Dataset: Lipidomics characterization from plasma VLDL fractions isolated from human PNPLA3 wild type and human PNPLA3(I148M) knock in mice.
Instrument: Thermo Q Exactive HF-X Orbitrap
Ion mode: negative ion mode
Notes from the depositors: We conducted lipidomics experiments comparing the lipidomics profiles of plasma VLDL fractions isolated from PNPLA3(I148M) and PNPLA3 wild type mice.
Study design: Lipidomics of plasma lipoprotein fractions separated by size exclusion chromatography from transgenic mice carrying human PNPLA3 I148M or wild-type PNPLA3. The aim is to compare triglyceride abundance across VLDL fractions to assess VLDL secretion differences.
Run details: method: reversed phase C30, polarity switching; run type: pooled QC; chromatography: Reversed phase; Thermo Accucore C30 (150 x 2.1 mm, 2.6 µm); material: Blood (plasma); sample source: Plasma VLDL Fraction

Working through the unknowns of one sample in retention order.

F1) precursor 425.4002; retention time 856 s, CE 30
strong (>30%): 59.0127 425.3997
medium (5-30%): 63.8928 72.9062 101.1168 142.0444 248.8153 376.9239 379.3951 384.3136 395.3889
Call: The ion is C27H53O3-.

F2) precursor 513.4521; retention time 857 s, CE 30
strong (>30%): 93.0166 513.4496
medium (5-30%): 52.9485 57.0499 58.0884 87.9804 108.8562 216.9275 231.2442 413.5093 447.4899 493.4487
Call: Best ion formula, uncertain: C31H61O5-. This ion alone may not settle the call. Much of the strong signal is not assigned to this ion.

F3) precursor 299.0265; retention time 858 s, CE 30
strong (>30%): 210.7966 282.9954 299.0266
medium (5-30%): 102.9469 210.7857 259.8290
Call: Likely inorganic or metal-containing ion.

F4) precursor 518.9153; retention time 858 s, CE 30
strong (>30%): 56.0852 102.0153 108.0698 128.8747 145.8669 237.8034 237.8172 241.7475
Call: Likely inorganic or metal-containing ion.

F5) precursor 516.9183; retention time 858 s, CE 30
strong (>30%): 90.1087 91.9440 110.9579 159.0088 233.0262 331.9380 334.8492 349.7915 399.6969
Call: Likely inorganic or metal-containing ion.

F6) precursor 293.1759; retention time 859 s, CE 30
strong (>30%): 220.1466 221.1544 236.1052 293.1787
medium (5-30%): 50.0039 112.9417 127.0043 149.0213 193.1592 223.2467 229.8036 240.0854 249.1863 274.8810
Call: Tentatively CC(C)(C)C1=CC(O)(CCC(=O)O)C=C(C(C)(C)C)C1=O or a related isomer (C17H26O4, [M-H]-).
Possible structures for C17H26O4 [M-H]- (probability): CC(C)(C)C1=CC(O)(CCC(=O)O)C=C(C(C)(C)C)C1=O: 33%; 2-(3,5-ditert-butyl-4-hydroxyphenoxy)propanoic acid, CC(Oc1cc(C(C)(C)C)c(O)c(C(C)(C)C)c1)C(=O)O: 10%; not listed: 57%
Peak formulas, by exact mass: 127.0043 C5H3O4-; 193.1592 C13H21O-; 220.1466 C14H20O2-•; 221.1544 C14H21O2-; 236.1052 C13H16O4-•; 249.1863 C16H25O2-; 293.1787 C17H25O4- (precursor)

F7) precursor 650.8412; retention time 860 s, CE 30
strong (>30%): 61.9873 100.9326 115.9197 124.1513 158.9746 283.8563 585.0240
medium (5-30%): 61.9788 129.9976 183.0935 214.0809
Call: Likely inorganic or metal-containing ion.

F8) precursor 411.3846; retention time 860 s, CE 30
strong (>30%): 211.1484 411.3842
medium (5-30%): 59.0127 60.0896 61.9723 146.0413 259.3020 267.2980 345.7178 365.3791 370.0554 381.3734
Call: Best ion formula, uncertain: C26H51O3-.

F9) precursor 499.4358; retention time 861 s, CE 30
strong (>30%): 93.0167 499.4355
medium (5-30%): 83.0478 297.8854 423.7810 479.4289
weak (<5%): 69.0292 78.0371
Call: Best ion formula, uncertain: C30H59O5-. This ion alone may not settle the call.

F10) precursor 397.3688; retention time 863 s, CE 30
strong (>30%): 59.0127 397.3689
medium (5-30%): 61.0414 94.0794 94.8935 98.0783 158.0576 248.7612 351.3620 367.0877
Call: Best ion formula, uncertain: C25H49O3-.

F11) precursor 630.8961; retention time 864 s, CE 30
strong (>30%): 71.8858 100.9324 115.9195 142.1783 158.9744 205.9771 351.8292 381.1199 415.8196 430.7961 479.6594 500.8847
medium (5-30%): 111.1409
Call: Likely inorganic or metal-containing ion.

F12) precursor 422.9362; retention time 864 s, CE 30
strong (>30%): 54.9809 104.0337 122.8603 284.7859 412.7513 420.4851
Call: Likely inorganic or metal-containing ion.

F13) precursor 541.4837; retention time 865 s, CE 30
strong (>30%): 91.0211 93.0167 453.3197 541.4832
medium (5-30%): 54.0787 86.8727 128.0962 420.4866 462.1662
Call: The ion is C33H65O5-. This ion alone may not settle the call. Much of the strong signal is not assigned to this ion. The spectrum may be mixed.

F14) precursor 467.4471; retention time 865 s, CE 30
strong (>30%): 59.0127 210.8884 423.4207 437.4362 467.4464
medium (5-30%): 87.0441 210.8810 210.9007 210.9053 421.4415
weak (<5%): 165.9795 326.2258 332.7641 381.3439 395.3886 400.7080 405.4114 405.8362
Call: The ion is C30H59O3-.

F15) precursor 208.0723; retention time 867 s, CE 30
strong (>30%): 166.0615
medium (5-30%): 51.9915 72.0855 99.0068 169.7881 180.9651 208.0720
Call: Mass differences fit C2H2O to 166.0615. Tentative formulas, best first: C9H10N3O3- (53% of fragment height). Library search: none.

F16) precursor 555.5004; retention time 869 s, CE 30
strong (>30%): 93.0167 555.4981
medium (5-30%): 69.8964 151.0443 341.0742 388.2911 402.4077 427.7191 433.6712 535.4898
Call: Best ion formula, uncertain: C34H67O5-. This ion alone may not settle the call.

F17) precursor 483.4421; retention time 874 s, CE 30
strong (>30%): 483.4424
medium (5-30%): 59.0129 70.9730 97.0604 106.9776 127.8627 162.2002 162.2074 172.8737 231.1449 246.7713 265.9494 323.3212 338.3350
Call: Best ion formula, uncertain: C30H59O4-. The spectrum may be mixed.

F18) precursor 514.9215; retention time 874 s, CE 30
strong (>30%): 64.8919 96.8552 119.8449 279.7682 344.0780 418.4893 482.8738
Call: Likely inorganic or metal-containing ion.

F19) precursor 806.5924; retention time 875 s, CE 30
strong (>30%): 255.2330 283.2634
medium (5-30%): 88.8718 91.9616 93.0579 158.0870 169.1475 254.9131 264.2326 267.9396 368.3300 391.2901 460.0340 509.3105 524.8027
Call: Likely the lipid PC 34:0 (C42H84NO8P, [M+HCOO]-).
Peak formulas, by exact mass: 93.0579 C6H7N-•; 255.2330 C16H31O2-; 264.2326 C17H30NO-; 283.2634 C18H35O2-

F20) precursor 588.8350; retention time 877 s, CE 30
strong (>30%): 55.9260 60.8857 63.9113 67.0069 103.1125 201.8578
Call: Likely inorganic or metal-containing ion.

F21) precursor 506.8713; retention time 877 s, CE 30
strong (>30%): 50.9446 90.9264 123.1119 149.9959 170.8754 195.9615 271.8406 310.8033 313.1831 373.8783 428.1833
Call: Likely inorganic or metal-containing ion. The spectrum may be mixed.

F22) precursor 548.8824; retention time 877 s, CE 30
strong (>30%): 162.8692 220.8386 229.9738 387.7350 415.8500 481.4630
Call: Likely inorganic or metal-containing ion.

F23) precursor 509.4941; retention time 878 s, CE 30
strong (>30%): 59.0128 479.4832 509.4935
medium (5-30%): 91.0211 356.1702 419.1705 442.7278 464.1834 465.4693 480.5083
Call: Best ion formula, uncertain: C33H65O3-.
Peak formulas, by exact mass: 59.0128 C2H3O2-; 479.4832 C32H63O2-; 509.4935 C33H65O3- (precursor)

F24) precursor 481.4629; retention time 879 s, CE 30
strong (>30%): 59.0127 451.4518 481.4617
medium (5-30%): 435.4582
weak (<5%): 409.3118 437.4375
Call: The ion is C31H61O3-.

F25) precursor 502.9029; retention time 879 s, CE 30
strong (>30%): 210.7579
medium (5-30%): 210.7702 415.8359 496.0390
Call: Likely inorganic or metal-containing ion.
